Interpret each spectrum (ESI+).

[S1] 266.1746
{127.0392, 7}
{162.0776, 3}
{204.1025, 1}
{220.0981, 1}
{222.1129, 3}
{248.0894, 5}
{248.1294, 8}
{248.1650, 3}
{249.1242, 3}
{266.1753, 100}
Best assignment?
By mass alone: 162.0776 C7H8N5+, 127.0392 C6H7O3+. No confident formula. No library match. RT = 137 s

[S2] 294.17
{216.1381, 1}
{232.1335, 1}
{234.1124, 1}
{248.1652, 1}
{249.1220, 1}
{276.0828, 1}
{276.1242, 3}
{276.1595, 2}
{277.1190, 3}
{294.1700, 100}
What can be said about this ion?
No confident formula. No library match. RT = 138 s

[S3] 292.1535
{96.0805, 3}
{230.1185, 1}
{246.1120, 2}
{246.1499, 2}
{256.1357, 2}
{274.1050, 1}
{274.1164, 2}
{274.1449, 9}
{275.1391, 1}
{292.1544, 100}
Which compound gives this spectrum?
By mass alone: 96.0805 C6H10N+. No confident formula. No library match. RT = 138 s

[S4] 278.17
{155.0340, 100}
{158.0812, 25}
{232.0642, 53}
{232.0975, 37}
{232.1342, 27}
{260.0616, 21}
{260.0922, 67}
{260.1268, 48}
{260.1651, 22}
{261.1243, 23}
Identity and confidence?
By mass alone: 158.0812 C7H12NO3+. No confident formula. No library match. RT = 139 s

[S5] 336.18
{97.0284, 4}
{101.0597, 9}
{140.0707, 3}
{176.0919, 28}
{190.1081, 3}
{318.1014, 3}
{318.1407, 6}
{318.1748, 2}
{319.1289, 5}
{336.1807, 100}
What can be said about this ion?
By mass alone: 140.0707 C7H10NO2+, 101.0597 C5H9O2+, 97.0284 C5H5O2+. No confident formula. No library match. RT = 140 s

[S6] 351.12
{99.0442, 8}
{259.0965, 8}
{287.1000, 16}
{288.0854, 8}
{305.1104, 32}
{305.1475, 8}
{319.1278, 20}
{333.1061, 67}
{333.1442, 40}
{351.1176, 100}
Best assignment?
By mass alone: 99.0442 C5H7O2+. No confident formula. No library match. RT = 141 s

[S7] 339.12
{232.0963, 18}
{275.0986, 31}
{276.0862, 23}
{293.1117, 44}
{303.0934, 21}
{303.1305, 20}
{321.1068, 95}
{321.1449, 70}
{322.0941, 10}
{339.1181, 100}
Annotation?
No confident formula. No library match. RT = 141 s

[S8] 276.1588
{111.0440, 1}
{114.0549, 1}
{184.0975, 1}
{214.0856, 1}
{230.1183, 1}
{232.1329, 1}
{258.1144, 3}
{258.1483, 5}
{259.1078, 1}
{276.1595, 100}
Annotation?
By mass alone: 114.0549 C5H8NO2+, 111.0440 C6H7O2+. No confident formula. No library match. RT = 143 s

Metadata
Source given for the study: environmental samples
MS platform: Q Exactive
Preparation in this study: Dissolved organic matter extracted by solid phase extraction (PPL); untargeted LC-MS/MS on a Q Exactive.
Setting: coral reef incubation experiment
Material: coral reef dissolved organic matter (PPL extract)
Extract: solid phase extraction PPL
Study: Coral reef DOM - REACTOME Hawaii 2017
Tags: Coral, Incubation, Marine DOM
Repository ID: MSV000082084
